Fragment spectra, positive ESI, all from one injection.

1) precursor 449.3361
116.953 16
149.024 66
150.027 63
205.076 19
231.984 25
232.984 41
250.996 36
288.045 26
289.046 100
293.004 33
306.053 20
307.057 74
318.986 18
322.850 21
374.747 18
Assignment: Best ion formula, uncertain: C26H45N2O4+. This scan alone may not settle the call. Elutes at 31.1 min.

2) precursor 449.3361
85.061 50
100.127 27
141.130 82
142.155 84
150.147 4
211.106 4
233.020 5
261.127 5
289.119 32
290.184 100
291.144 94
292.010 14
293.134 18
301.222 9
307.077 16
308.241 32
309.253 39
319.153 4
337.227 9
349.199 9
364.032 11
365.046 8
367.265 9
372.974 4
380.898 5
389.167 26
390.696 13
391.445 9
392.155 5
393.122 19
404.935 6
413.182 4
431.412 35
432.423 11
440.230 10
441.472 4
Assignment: Best ion formula, uncertain: C26H45N2O4+. This scan alone may not settle the call. Some main peaks are unassigned, so the spectrum may be mixed. Elutes at 31.1 min.

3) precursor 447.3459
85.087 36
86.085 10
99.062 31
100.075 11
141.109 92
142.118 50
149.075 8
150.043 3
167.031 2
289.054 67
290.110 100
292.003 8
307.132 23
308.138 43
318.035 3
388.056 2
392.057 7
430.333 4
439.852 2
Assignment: Best ion formula, uncertain: C28H47O4+. This scan alone may not settle the call. Some main peaks are unassigned, so the spectrum may be mixed. Elutes at 31.1 min.

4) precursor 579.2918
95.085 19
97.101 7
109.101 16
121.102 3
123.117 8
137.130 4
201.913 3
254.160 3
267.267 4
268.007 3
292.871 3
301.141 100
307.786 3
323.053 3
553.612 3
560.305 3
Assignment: Best ion formula, uncertain: C32H44NaO8+. Estimated probability 0.59. Elutes at 31.1 min.

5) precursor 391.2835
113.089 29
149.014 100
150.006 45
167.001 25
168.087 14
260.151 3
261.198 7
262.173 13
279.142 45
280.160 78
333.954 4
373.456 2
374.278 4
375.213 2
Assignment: Best ion formula, uncertain: C24H39O4+. This scan alone may not settle the call. Some main peaks are unassigned, so the spectrum may be mixed. Elutes at 31.3 min.

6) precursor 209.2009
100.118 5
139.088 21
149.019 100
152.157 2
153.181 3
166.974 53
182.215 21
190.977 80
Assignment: Reads as siloxane background ion. This scan alone may not settle the call. Estimated probability 0.88. Elutes at 31.3 min.

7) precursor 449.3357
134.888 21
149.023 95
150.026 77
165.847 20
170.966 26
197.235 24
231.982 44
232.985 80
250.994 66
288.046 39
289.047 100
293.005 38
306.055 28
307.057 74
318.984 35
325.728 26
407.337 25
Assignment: Best ion formula, uncertain: C26H45N2O4+. This scan alone may not settle the call. Elutes at 31.3 min.

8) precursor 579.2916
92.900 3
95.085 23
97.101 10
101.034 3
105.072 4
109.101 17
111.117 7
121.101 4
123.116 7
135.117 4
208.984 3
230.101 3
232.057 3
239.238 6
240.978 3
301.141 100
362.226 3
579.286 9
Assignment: Best ion formula, uncertain: C32H44NaO8+. Estimated probability 0.59. Elutes at 31.3 min.

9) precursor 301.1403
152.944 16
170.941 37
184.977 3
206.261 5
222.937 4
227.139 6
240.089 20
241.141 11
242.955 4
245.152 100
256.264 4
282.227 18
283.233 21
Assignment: Best ion formula, uncertain: C16H22NaO4+. Elutes at 31.4 min.

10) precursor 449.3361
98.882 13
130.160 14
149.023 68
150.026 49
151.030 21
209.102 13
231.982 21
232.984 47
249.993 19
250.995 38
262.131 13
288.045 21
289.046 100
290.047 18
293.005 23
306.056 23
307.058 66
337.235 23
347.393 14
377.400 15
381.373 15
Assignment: Best ion formula, uncertain: C26H45N2O4+. This scan alone may not settle the call. Elutes at 31.5 min.

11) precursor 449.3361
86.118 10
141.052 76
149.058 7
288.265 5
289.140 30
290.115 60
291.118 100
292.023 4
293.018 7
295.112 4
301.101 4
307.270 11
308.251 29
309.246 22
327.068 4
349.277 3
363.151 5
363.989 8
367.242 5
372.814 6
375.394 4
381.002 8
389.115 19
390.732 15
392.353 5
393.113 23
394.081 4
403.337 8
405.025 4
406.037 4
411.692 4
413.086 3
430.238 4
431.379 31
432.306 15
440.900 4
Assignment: Best ion formula, uncertain: C26H45N2O4+. This scan alone may not settle the call. Some main peaks are unassigned, so the spectrum may be mixed. Elutes at 31.5 min.

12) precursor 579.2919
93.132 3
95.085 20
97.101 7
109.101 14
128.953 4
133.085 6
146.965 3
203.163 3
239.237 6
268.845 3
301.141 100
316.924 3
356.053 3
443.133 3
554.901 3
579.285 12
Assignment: Best ion formula, uncertain: C32H44NaO8+. Estimated probability 0.59. Elutes at 31.5 min.

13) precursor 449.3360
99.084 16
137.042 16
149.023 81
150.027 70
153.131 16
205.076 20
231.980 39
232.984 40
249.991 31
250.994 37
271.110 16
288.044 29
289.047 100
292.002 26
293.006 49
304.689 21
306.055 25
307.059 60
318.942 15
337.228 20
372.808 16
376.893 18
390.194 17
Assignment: Best ion formula, uncertain: C26H45N2O4+. This scan alone may not settle the call. Elutes at 31.7 min.

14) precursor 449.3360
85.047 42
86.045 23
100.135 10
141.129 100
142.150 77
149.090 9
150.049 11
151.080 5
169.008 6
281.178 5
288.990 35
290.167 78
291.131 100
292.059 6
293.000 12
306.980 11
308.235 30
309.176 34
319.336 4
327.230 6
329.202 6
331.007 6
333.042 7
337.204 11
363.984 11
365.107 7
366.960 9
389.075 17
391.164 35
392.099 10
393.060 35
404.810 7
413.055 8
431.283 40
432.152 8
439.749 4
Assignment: Best ion formula, uncertain: C26H45N2O4+. This scan alone may not settle the call. Some main peaks are unassigned, so the spectrum may be mixed. Elutes at 31.7 min.

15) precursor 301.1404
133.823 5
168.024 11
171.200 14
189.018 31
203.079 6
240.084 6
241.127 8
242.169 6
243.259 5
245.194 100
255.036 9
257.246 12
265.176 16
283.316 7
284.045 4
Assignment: Best ion formula, uncertain: C16H22NaO4+. This scan alone may not settle the call. Elutes at 31.8 min.

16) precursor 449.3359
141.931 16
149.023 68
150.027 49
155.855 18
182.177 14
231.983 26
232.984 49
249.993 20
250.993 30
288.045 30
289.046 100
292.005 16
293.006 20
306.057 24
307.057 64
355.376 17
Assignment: Best ion formula, uncertain: C26H45N2O4+. This scan alone may not settle the call. Elutes at 31.9 min.

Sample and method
Sample origin: Homo sapiens
Preparation in this study: Modified Folch chloroform/methanol extraction of 25 µL plasma; reversed-phase CSH C18 LC with positive ESI on an LTQ Orbitrap Velos; Agilent 6560 IM-QTOF also used.
Study design: Plasma lipidomics of two patient cohorts sampled before and one hour after an intervention: exercise treadmill testing or a planned myocardial infarction. Each patient serves as their own control.
Extract: modified Folch chloroform/methanol
Material: plasma
Method: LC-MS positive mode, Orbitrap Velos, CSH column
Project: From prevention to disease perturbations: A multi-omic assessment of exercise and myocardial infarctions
